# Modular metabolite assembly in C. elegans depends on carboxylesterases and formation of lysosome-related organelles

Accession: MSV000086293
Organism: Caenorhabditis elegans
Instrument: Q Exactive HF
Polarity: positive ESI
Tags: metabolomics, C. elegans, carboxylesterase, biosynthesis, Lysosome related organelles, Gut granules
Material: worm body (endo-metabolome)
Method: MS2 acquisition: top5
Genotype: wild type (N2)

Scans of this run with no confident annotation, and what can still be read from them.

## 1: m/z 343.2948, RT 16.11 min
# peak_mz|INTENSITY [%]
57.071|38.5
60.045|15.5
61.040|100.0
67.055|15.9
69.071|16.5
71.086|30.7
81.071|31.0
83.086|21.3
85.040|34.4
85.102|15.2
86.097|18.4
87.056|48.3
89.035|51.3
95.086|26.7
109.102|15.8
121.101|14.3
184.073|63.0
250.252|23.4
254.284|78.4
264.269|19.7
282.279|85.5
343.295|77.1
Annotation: Tentative formulas, best first: C19H39N2O3+ 0.67. Under C19H39N2O3+: main product ions: 282.279 C18H36NO+, 264.269 C18H34N+, 254.284 C17H36N+, 121.101 C9H13+, 109.102 C8H13+, 95.086 C7H11+, 89.035 C2H5N2O2+, 87.056 C3H7N2O+, 86.097 C5H12N+, 85.102 C6H13+, 85.040 C3H5N2O+, 83.086 C6H11+, 81.071 C6H9+, 71.086 C5H11+, 69.071 C5H9+, 67.055 C5H7+, 60.045 C2H6NO+, 57.071 C4H9+.

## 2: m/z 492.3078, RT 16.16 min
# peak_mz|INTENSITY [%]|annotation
55.055|5.9|C4H7+
57.034|5.8|C3H5O+
57.071|3.3|
67.055|15.2|C5H7+
69.070|14.4|C5H9+
81.070|22.1|C6H9+
83.086|11.5|C6H11+
93.070|4.9|C7H9+
95.086|25.8|C7H11+
97.102|9.8|C7H13+
107.086|4.0|
109.102|15.6|C8H13+
121.101|8.5|C9H13+
123.117|8.2|C9H15+
135.117|5.9|C10H15+
137.133|3.7|
161.133|3.3|
184.073|5.7|C5H15NO4P+
277.253|5.6|
320.289|3.9|
338.325|9.4|
351.289|100.0|
Annotation: Ion formula C24H47NO7P+; adduct and structure open. Likely class: Glycerophospholipids.

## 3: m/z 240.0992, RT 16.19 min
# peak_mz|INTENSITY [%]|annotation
50.959|3.7|
83.086|5.2|C6H11+
86.097|63.5|C5H12N+
87.896|4.1|
114.141|4.7|
125.000|52.7|C2H6O4P+
181.026|50.9|C5H10O5P+
240.099|100.0|C8H19NO5P+ precursor
Annotation: Tentatively C[N+](C)(C)CCOP(=O)(O)OCCC=O or a related isomer (C8H19NO5P, [M]+). Likely class: Organic phosphoric acids and derivatives.
Ranked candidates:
  Glycero-3-phosphocholine, C[N+](C)(C)CCOP(=O)([O-])OCC(O)CO as [M+H-H2O]+: 30%
  C[N+](C)(C)CCOP(=O)(O)OCCC=O as [M]+: 21%
  C[N+](C)(C)CCOP(=O)([O-])OCC1CO1 as [M+H]+: 6%
  2-oxopropyl 2-(trimethylazaniumyl)ethyl phosphate, CC(=O)COP(=O)([O-])OCC[N+](C)(C)C as [M]+: 6%
  not listed: 37%

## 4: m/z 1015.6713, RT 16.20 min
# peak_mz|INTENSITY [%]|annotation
86.097|6.0|C5H12N+
104.107|85.8|C5H14NO+
184.073|100.0|C5H15NO4P+
490.329|13.8|C29H46O6+•
508.340|25.9|
Annotation: Tentatively the lipid LPC 17:1 (C25H50NO7P, [2M+H]+). Another ion of the same compound would help confirm this.

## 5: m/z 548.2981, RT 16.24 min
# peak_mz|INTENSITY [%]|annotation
60.045|18.5|C2H6NO+
67.055|21.1|C5H7+
69.071|10.3|C5H9+
81.070|30.4|C6H9+
83.086|9.4|C6H11+
88.040|100.0|C3H6NO2+
93.070|17.9|C7H9+
95.086|23.9|C7H11+
98.985|23.4|H4O4P+
105.070|10.5|C8H9+
106.050|60.0|C3H8NO3+
107.086|16.6|C8H11+
109.101|14.9|C8H13+
119.086|9.5|C9H11+
121.102|14.0|C9H13+
135.117|9.4|C10H15+
155.010|15.6|C3H8O5P+
173.021|21.5|C3H10O6P+
184.073|31.0|C5H15NO4P+
289.253|14.7|C20H33O+
363.289|58.7|
376.285|9.5|C23H38NO3+
Annotation: Tentatively the lipid LPS 20:3 (C26H46NO9P, [M+H]+).

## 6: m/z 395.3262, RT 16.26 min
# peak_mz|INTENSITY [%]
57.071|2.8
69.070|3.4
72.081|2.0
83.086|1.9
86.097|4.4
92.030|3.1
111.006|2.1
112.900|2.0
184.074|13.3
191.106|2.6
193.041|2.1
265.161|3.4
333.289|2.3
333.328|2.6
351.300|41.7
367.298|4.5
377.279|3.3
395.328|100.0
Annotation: Small ions: 86.097 C5H12N+, 69.070 C5H9+, 57.071 C4H9+.

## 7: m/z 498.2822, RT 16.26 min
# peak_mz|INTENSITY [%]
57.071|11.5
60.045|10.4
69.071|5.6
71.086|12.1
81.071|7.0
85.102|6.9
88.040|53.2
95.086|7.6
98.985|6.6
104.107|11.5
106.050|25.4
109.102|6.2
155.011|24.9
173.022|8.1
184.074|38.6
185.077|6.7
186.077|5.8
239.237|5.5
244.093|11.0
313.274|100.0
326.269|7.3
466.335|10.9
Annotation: Tentative formulas, best first: C22H45NO9P+ 0.64; C27H41NNaO6+ 0.14; C24H45KNO7+ 0.08. The first would be C22H44NO9P as [M+H]+. Under C22H45NO9P+: peaks explained: 326.269 C19H36NO3+, 313.274 C19H37O3+, 184.074 C5H15NO4P+, 173.022 C3H10O6P+, 155.011 C3H8O5P+, 109.102 C8H13+, 106.050 C3H8NO3+, 104.107 C5H14NO+, 98.985 H4O4P+, 95.086 C7H11+, 88.040 C3H6NO2+, 85.102 C6H13+, 81.071 C6H9+, 71.086 C5H11+, 69.071 C5H9+, 60.045 C2H6NO+, 57.071 C4H9+.

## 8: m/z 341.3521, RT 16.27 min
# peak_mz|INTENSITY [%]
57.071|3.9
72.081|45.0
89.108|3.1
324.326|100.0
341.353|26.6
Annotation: Ion formula C21H45N2O+; adduct and structure open.

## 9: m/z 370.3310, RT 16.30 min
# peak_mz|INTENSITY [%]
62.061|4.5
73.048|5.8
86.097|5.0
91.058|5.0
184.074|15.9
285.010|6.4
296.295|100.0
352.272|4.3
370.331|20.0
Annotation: Ion formula C22H44NO3+; adduct and structure open.

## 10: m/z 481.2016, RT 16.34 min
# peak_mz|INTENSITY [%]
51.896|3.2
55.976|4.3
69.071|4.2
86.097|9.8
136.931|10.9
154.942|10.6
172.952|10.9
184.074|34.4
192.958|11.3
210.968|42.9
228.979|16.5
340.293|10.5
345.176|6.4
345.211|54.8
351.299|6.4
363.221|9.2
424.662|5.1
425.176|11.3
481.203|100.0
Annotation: Small ions: 86.097 C5H12N+, 69.071 C5H9+.

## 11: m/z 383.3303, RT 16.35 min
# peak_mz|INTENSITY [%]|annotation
57.071|20.0|C4H9+
69.071|16.9|C5H9+
71.086|11.6|C5H11+
81.071|18.8|C6H9+
83.086|17.7|C6H11+
95.086|14.5|C7H11+
97.102|13.6|C7H13+
145.101|12.2|C11H13+
157.101|18.3|C12H13+
159.117|21.4|C12H15+
183.117|12.3|C14H15+
185.132|21.4|C14H17+
197.133|24.4|C15H17+
199.148|31.8|C15H19+
211.148|45.0|C16H19+
213.164|29.2|C16H21+
225.164|33.8|C17H21+
239.180|30.1|C18H23+
253.195|26.8|C19H25+
323.273|11.9|
365.320|100.0|
383.330|41.7|C27H43O+ precursor
Annotation: Ion formula C27H43O+; adduct and structure open. Likely class: Steroids and steroid derivatives.
Ranked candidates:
  CC(C)CCCC(C)C1CC=C2C3=C(CCC21C)C1(C)CCC(O)CC1=CC3 as [M+H]+: 8%
  CC(C)CCCC(C)C1CCC2C3C(O)C=C4CC(O)CCC4(C)C3CC(O)C12C as [M+H-2H2O]+: 6%
  not listed: 86%

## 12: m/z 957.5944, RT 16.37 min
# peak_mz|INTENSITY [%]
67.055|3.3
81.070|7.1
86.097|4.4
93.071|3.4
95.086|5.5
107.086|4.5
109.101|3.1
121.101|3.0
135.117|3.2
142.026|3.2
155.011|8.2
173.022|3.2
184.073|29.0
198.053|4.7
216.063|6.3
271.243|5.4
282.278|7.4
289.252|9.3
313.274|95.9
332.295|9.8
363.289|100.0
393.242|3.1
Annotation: Small ions: 95.086 C7H11+, 81.070 C6H9+.

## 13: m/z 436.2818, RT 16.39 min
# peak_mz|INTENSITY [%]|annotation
57.071|7.4|C4H9+
72.082|6.6|C4H10N+
83.086|5.9|C6H11+
86.097|35.6|C5H12N+
95.086|11.6|C7H11+
97.102|8.4|C7H13+
109.102|7.3|C8H13+
110.072|12.0|
117.943|6.2|
125.001|12.7|C2H6O4P+
137.046|37.8|
138.049|8.1|
155.011|60.1|C3H8O5P+
184.073|100.0|C5H15NO4P+
185.077|7.6|
193.068|7.7|
282.280|18.4|C18H36NO+
343.197|10.6|
345.211|13.3|
348.338|11.0|
360.871|7.5|
390.349|9.3|
Annotation: Tentatively the lipid LPC 13:0 (C21H44NO7P, [M+H-H2O]+).

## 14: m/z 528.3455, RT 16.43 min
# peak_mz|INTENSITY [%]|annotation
71.074|4.5|
79.055|3.5|
81.070|4.1|C6H9+
86.097|100.0|C5H12N+
93.070|4.1|C7H9+
95.086|4.4|C7H11+
107.086|4.0|C8H11+
121.102|3.8|
125.000|19.2|C2H6O4P+
163.015|25.2|C5H8O4P+
181.026|7.7|C5H10O5P+
184.073|14.0|C5H15NO4P+
469.272|13.5|C25H42O6P+
528.345|49.9|C28H51NO6P+ precursor
Annotation: Best ion formula, uncertain: C28H51NO6P+. Likely class: Glycerophospholipids.

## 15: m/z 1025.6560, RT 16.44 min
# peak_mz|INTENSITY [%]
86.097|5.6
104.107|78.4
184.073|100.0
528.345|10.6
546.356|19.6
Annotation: Small ions: 104.107 C5H14NO+, 86.097 C5H12N+. Often a marker: 104.107 (choline); isomers are possible.

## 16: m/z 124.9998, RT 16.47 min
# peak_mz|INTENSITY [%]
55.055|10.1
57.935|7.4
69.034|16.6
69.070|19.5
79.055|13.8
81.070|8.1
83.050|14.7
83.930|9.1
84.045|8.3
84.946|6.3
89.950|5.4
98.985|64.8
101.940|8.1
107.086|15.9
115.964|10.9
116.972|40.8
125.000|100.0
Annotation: Not annotated.

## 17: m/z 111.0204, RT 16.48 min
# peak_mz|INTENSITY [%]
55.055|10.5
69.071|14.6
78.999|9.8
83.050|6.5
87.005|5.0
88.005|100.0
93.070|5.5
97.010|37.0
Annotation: Unknown.

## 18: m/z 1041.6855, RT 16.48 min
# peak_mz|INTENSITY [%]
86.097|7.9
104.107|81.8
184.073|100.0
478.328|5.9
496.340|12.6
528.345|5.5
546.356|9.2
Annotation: Small ions: 104.107 C5H14NO+, 86.097 C5H12N+. Often a marker: 104.107 (choline); isomers are possible.

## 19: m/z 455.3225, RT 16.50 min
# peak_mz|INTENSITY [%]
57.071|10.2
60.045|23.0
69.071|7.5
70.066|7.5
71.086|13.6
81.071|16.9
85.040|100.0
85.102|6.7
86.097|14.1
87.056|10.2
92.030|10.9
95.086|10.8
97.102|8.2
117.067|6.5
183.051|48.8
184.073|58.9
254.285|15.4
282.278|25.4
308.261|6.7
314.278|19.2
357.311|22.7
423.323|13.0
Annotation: Small ions: 97.102 C7H13+, 95.086 C7H11+, 87.056 C3H7N2O+, 86.097 C5H12N+, 85.102 C6H13+, 85.040 C3H5N2O+, 81.071 C6H9+, 71.086 C5H11+, 70.066 C4H8N+, 69.071 C5H9+.

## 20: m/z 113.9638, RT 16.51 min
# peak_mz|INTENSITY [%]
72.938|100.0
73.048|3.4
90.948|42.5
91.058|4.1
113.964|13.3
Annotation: Reads as iron adduct ion (FeC2H4NO+).

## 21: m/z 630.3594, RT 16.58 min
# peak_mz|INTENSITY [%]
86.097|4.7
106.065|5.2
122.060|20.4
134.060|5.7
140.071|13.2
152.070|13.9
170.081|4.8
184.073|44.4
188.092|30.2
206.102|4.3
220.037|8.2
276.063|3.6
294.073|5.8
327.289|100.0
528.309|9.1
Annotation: Small ions: 122.060 C7H8NO+, 106.065 C7H8N+.

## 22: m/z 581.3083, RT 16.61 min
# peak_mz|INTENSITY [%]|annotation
57.071|5.1|C4H9+
67.055|8.2|C5H7+
69.071|10.1|C5H9+
81.070|9.7|C6H9+
83.086|13.1|C6H11+
92.037|6.4|
95.086|18.8|C7H11+
97.102|8.5|C7H13+
98.985|21.1|H4O4P+
109.029|3.3|
109.102|9.5|C8H13+
111.117|4.5|C8H15+
121.101|8.2|C9H13+
123.117|4.7|C9H15+
135.117|5.6|C10H15+
149.133|4.9|C11H17+
155.010|100.0|C3H8O5P+
184.073|19.1|C9H12O4+•
185.077|4.0|
247.242|4.2|C18H31+
265.252|11.0|
339.289|26.1|
Annotation: Tentatively the lipid LPI 18:1 (C27H51O12P, [M+H-H2O]+).
